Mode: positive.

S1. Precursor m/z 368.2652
81.0703=8 (C6H9+)
83.0858=14 (C6H11+)
87.0445=14 (C4H7O2+)
89.0600=70 (C4H9O2+)
90.0633=9
95.0858=8 (C7H11+)
97.0650=25 (C6H9O+)
99.0443=12 (C5H7O2+)
101.0600=69 (C5H9O2+)
101.0964=11 (C6H13O+)
103.0756=18 (C5H11O2+)
107.0857=10 (C8H11+)
109.0652=8 (C7H9O+)
115.0757=100 (C6H11O2+)
115.1120=15 (C7H15O+)
117.0549=83 (C5H9O3+)
117.0915=10 (C6H13O2+)
129.0915=17 (C7H13O2+)
131.0707=18 (C6H11O3+)
133.0863=52
145.0862=14 (C7H13O3+)
145.1227=11 (C8H17O2+)
159.1384=19 (C9H19O2+)
161.0814=10 (C7H13O4+)
184.1004=15
191.1282=15 (C9H19O4+)
199.1234=11
209.1384=12 (C9H21O5+)
225.1609=8
287.1646=10
305.1759=9
315.1596=9
319.1257=15
323.2435=30 (C16H35O6+)
333.1700=11
368.2648=59 (C17H38NO7+ (precursor))
Result: C17H38NO7+; most likely C17H34O7 as [M+NH4]+. No structure assigned. Retention 7.3 min.

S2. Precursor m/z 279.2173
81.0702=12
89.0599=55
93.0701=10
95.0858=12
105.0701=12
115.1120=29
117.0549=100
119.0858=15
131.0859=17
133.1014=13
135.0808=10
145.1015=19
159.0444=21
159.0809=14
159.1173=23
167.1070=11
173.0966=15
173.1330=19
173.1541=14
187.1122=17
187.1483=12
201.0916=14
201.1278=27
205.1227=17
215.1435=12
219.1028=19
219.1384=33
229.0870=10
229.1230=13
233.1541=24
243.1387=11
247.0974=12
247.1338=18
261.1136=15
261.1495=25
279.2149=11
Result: Ion formula C14H31O5+; adduct and structure open. This scan alone may not settle the call. Retention 7.3 min.

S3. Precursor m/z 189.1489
75.0445=36 (C3H7O2+)
77.0060=9
79.0546=22 (C6H7+)
81.0702=12 (C6H9+)
83.0858=16 (C6H11+)
87.0806=4
91.0545=39 (C7H7+)
93.0701=8 (C7H9+)
95.0857=9 (C7H11+)
97.0650=36 (C6H9O+)
97.1014=16 (C7H13+)
100.0760=4
105.0701=15 (C8H9+)
107.0494=100
111.1171=4 (C8H15+)
115.0757=44 (C6H11O2+)
115.1120=20 (C7H15O+)
117.0700=5
119.0858=13 (C9H11+)
121.0650=4
121.1015=8 (C9H13+)
128.0625=4
129.0701=28
131.0857=5
133.0655=5
133.1014=14
139.1120=12 (C9H15O+)
143.0859=19
145.1015=11
147.0807=15
147.1172=9
161.0600=4
161.0966=20
161.1328=7
171.0808=6
171.1171=24
Result: C10H21O3+; most likely C10H20O3 as [M+H]+. No structure assigned. Retention 7.3 min.

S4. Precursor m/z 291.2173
81.0703=44 (C6H9+)
91.0544=21 (C7H7+)
93.0702=15 (C7H9+)
95.0858=18 (C7H11+)
97.0651=23 (C6H9O+)
99.0807=63 (C6H11O+)
107.0858=15 (C8H11+)
115.0757=77 (C6H11O2+)
117.0913=27 (C6H13O2+)
119.0859=13 (C9H11+)
121.1014=13 (C9H13+)
143.0861=13 (C11H11+)
145.1016=14 (C11H13+)
157.1030=19
157.1227=100 (C9H17O2+)
171.0809=15
171.1172=17
185.0967=17
185.1327=16
189.0915=13
199.0758=13
199.1121=14
213.0917=25
213.1279=16
217.1226=13
227.1440=17
231.1022=30
231.1385=26
245.1179=15
245.1544=29
259.0975=24
259.1339=15
273.1131=28
273.1491=34
273.1853=18
291.2182=46 (C15H31O5+ (precursor))
Result: C15H31O5+; most likely C15H30O5 as [M+H]+. No structure assigned. This scan alone may not settle the call. Retention 7.3 min.

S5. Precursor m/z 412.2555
83.0858=3
87.0444=13 (C4H7O2+)
89.0600=22 (C4H9O2+)
97.0651=5 (C6H9O+)
97.1015=4
101.0600=19 (C5H9O2+)
101.0964=3
103.0757=3
107.0858=4
113.0601=10 (C6H9O2+)
115.0757=9 (C6H11O2+)
117.0549=84 (C5H9O3+)
117.0913=9 (C6H13O2+)
125.0964=5 (C8H13O+)
129.0913=20 (C7H13O2+)
131.0707=7 (C6H11O3+)
133.0862=11
141.0914=7 (C8H13O2+)
145.0863=100 (C7H13O3+)
145.1228=4 (C8H17O2+)
155.1071=22 (C9H15O2+)
157.1224=3
161.0813=10 (C7H13O4+)
169.1228=5 (C10H17O2+)
175.1336=5 (C9H19O3+)
177.1135=4
363.2459=3
Result: Best ion formula, uncertain: C18H38NO9+. Retention 7.3 min.

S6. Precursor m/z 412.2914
81.0704=4 (C6H9+)
83.0858=6 (C6H11+)
87.0443=29 (C4H7O2+)
89.0600=71 (C4H9O2+)
95.0858=5 (C7H11+)
97.1015=6 (C7H13+)
99.0444=5 (C5H7O2+)
101.0600=17 (C5H9O2+)
101.0964=5 (C6H13O+)
103.0392=10 (C4H7O3+)
103.0756=15 (C5H11O2+)
113.0598=6 (C6H9O2+)
115.0757=12 (C6H11O2+)
115.1120=27 (C7H15O+)
117.0549=48 (C5H9O3+)
117.0913=18 (C6H13O2+)
129.0914=10 (C7H13O2+)
131.0706=14 (C6H11O3+)
131.1071=6 (C7H15O2+)
133.0862=30
143.0708=5 (C7H11O3+)
143.1073=5 (C8H15O2+)
145.0863=100 (C7H13O3+)
145.1227=6 (C8H17O2+)
147.1019=7 (C7H15O3+)
155.1071=5 (C9H15O2+)
159.1385=19 (C9H19O2+)
161.0816=7 (C7H13O4+)
169.1226=4 (C10H17O2+)
175.1332=8 (C9H19O3+)
177.1126=40 (C8H17O4+)
189.0761=6 (C8H13O5+)
195.1229=6 (C8H19O5+)
235.1546=12 (C11H23O5+)
253.1651=14 (C11H25O6+)
367.2700=28 (C18H39O7+)
Result: C19H42NO8+; most likely C19H38O8 as [M+NH4]+. No structure assigned. This scan alone may not settle the call. Retention 7.3 min.
Candidates for C19H38O8 [M+NH4]+, with the chance of each: CCCCOCCOCCOCCOCCOCCOCCC(=O)OCC: 33% | CCC(C)COCCOCCOCCOCCOCCOCCC(=O)OC: 3% | none of these: 64%

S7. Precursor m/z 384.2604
87.0443=6 (C4H7O2+)
89.0599=96 (C4H9O2+)
101.0963=9 (C6H13O+ (piece *CCOCCCC))
103.0755=25 (C5H11O2+)
115.1120=33 (C7H15O+)
117.0548=100 (C5H9O3+ (piece *CCOCC(=O)OC))
117.0912=5 (C6H13O2+ (piece *OCCOCCCC))
131.0705=4
131.1069=6 (C7H15O2+ (piece *COCCOCCCC))
133.0862=27
145.1226=16 (C8H17O2+ (piece *CCOCCOCCCC))
147.1018=9 (C7H15O3+)
159.1383=22 (C9H19O2+)
161.0811=10 (C7H13O4+ (piece *CCOCCOCC(=O)OC))
177.1125=37 (C8H17O4+)
189.1488=6 (C10H21O3+ (piece *CCOCCOCCOCCCC))
203.1646=3
235.1545=12 (C11H23O5+)
253.1651=13 (C11H25O6+)
311.1714=4
367.2707=17
384.2581=5 (C17H38NO8+ (precursor))
Result: [M+NH4]+ of C17H34O8, probably CCCCOCCOCCOCCOCCOCCOCC(=O)OC. Retention 7.3 min.
Candidates for C17H34O8 [M+NH4]+, with the chance of each: CCCCOCCOCCOCCOCCOCCOCC(=O)OC: 71% | none of these: 29%

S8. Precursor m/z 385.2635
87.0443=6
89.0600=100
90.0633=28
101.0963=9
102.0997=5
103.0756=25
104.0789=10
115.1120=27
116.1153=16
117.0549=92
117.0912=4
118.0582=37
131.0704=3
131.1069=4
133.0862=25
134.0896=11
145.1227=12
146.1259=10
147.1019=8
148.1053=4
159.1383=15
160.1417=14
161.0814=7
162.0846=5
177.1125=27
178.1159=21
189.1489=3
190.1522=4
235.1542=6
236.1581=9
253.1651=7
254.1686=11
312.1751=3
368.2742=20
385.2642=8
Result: C17H38NO8+; most likely C17H34O8 as [M+NH4]+. No structure assigned. The selected precursor is its M+1 isotope peak. Retention 7.3 min.

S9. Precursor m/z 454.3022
97.0650=3
103.0756=15 (C5H11O2+)
113.0600=5 (C6H9O2+)
115.0757=14 (C6H11O2+)
117.0549=5 (C5H9O3+)
117.0913=4 (C6H13O2+)
131.0706=100 (C6H11O3+)
189.1127=6 (C9H17O4+)
Result: Best ion formula, uncertain: C21H44NO9+. Retention 7.4 min.

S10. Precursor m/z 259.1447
81.0702=4 (C6H9+)
93.0701=5 (C7H9+)
95.0494=3 (C6H7O+)
95.0857=4 (C7H11+)
107.0857=10 (C8H11+)
121.1014=10 (C9H13+)
122.0603=9 (C7H8NO+)
131.0857=4 (C10H11+)
133.1016=3
135.1171=3 (C10H15+)
138.0916=4 (C8H12NO+)
145.1014=3 (C11H13+)
149.0965=15 (C10H13O+)
153.0914=7 (C9H13O2+)
157.1015=3 (C12H13+)
163.1122=4 (C11H15O+)
167.0890=4
167.1071=4 (C10H15O2+)
177.0914=9 (C11H13O2+)
181.1227=11 (C11H17O2+)
189.1030=6 (C11H13N2O+)
191.1068=6 (C12H15O2+)
195.1020=7
199.0757=3 (C13H11O2+)
199.1139=4
203.1191=3 (C12H15N2O+)
203.1551=4 (C13H19N2+)
209.1175=6
213.1293=3
214.1232=7 (C14H16NO+)
216.1414=7
227.1102=11
231.1499=77 (C14H19N2O+)
241.1236=6
242.1182=3 (C15H16NO2+)
259.1454=100 (C15H19N2O2+ (precursor))
Result: C15H19N2O2+; most likely C15H18N2O2 as [M+H]+. No structure assigned. This scan alone may not settle the call. Retention 7.4 min.

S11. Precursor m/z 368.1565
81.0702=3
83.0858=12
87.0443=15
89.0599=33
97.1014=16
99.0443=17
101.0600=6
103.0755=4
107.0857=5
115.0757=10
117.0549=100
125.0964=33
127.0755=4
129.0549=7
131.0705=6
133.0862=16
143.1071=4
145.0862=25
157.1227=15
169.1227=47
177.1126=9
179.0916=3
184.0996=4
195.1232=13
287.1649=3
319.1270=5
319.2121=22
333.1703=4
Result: Fragments with one fitting formula: 169.1227 C10H17O2+, 157.1227 C9H17O2+, 145.0862 C7H13O3+, 131.0705 C6H11O3+, 129.0549 C6H9O3+, 125.0964 C8H13O+, 117.0549 C5H9O3+, 115.0757 C6H11O2+, 107.0857 C8H11+, 101.0600 C5H9O2+, 99.0443 C5H7O2+, 97.1014 C7H13+, 89.0599 C4H9O2+, 87.0443 C4H7O2+, 83.0858 C6H11+. Possible markers: 89.0599 (polyethylene glycol unit). Formula candidates: C14H26NO10+, score 0.29. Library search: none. Retention 7.4 min.

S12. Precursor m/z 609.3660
83.0858=5 (C6H11+)
126.0915=6 (C7H12NO+)
166.0866=11 (C9H12NO2+)
180.1021=15 (C10H14NO2+)
194.1178=6 (C11H16NO2+)
358.1892=3
359.1972=100 (C20H27N2O4+)
484.2815=75 (C27H38N3O5+)
609.3657=96 (C34H49N4O6+ (precursor))
Result: C34H49N4O6+; most likely C34H48N4O6 as [M+H]+. No structure assigned. Retention 7.4 min.
Candidates for C34H48N4O6 [M+H]+, with the chance of each: CCC1C(=O)NC(C(C)C2=NC(=Cc3[nH]c(CC4NC(=O)C(C)C4CC)c(C)c3CCC(=O)O)C(CCC(=O)O)=C2C)C1C: 16% | CCC1=C(C)C(Cc2[nH]c(CC3N=C(CC4NC(=O)C(C)C4CC)C(C)=C3CCC(=O)O)c(CCC(=O)OC)c2C)NC1=O (in silico): 4% | none of these: 80%

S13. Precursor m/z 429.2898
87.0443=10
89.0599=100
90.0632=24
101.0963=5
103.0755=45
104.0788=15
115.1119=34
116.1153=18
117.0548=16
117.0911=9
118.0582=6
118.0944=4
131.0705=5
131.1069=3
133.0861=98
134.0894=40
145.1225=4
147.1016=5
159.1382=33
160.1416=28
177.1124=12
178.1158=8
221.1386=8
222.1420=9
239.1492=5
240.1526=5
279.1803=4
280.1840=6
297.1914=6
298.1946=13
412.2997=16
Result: C19H42NO9+; most likely C19H38O9 as [M+NH4]+. No structure assigned. The selected precursor is its M+1 isotope peak. Retention 7.4 min.

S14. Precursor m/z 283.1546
81.0702=42 (C6H9+)
89.0600=36 (C4H9O2+)
93.0701=33 (C7H9+)
95.0858=33 (C7H11+)
105.0701=31 (C8H9+)
107.0857=39 (C8H11+)
109.0651=42 (C7H9O+)
115.0757=31 (C6H11O2+)
119.0858=32 (C9H11+)
121.0651=39 (C8H9O+)
121.1014=35 (C9H13+)
123.0807=37 (C8H11O+)
131.0858=31 (C10H11+)
145.1015=71 (C11H13+)
149.0602=31 (C9H9O2+)
149.0964=41 (C10H13O+)
159.1172=47 (C12H15+)
163.1122=51 (C11H15O+)
173.0965=39 (C12H13O+)
177.0916=37 (C11H13O2+)
177.1276=37 (C12H17O+)
187.1123=52 (C13H15O+)
191.0708=38
191.1070=87 (C12H15O2+)
205.1228=100 (C13H17O2+)
209.0809=35 (C11H13O4+)
215.1076=33 (C14H15O2+)
219.1021=36 (C13H15O3+)
219.1381=33 (C14H19O2+)
223.0970=32 (C12H15O4+)
223.1335=58 (C13H19O3+)
227.0918=38 (C11H15O5+)
233.1178=68 (C14H17O3+)
233.1543=33
251.1295=76
265.1442=62 (C15H21O4+)
Result: C15H23O5+; most likely C15H22O5 as [M+H]+. No structure assigned. Retention 7.4 min.

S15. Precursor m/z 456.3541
81.0702=9 (C6H9+)
83.0495=5 (C5H7O+)
83.0859=20 (C6H11+)
85.0650=5 (C5H9O+)
87.0444=33 (C4H7O2+)
89.0600=74 (C4H9O2+)
93.0702=5 (C7H9+)
95.0858=8 (C7H11+)
97.0650=6 (C6H9O+)
97.1014=10 (C7H13+)
99.0443=6 (C5H7O2+)
101.0600=16 (C5H9O2+)
103.0392=22 (C4H7O3+)
103.0756=16 (C5H11O2+)
107.0856=5 (C8H11+)
109.1015=7 (C8H13+)
115.0757=25 (C6H11O2+)
115.1120=13 (C7H15O+)
117.0549=19 (C5H9O3+)
117.0912=15 (C6H13O2+)
129.0916=5 (C7H13O2+)
131.0706=100 (C6H11O3+)
133.0862=59
143.1071=5 (C8H15O2+)
145.0863=60 (C7H13O3+)
159.1384=18 (C9H19O2+)
161.0814=15 (C7H13O4+)
175.1337=5 (C9H19O3+)
177.1125=16 (C8H17O4+)
221.1378=5 (C10H21O5+)
239.1496=5 (C10H23O6+)
283.1755=7 (C12H27O7+)
297.1910=8 (C13H29O7+)
411.2972=8 (C20H43O8+)
421.3174=13 (C22H45O7+)
456.3541=12 (C22H50NO8+ (precursor))
Result: C22H50NO8+; most likely C22H46O8 as [M+NH4]+. No structure assigned. Retention 7.4 min.

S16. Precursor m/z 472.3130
87.0443=13 (C4H7O2+)
89.0599=100 (C4H9O2+)
101.0963=4
103.0755=30 (C5H11O2+)
115.1120=25 (C7H15O+)
117.0548=12 (C5H9O3+)
117.0911=8 (C6H13O2+)
129.0912=4
131.0705=5 (C6H11O3+)
131.1069=4
133.0861=61
145.1225=4 (C8H17O2+)
147.1017=6 (C7H15O3+)
159.1382=26 (C9H19O2+)
177.1124=30 (C8H17O4+)
221.1387=3
283.1756=8 (C12H27O7+)
323.2069=4 (C15H31O7+)
341.2176=7 (C15H33O8+)
455.3233=5
Result: Best ion formula, uncertain: C21H46NO10+. Another ion of the same compound would help confirm this. Retention 7.5 min.

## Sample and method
Source given for the study: environmental samples
Mass spectrometer: Q Exactive
Material: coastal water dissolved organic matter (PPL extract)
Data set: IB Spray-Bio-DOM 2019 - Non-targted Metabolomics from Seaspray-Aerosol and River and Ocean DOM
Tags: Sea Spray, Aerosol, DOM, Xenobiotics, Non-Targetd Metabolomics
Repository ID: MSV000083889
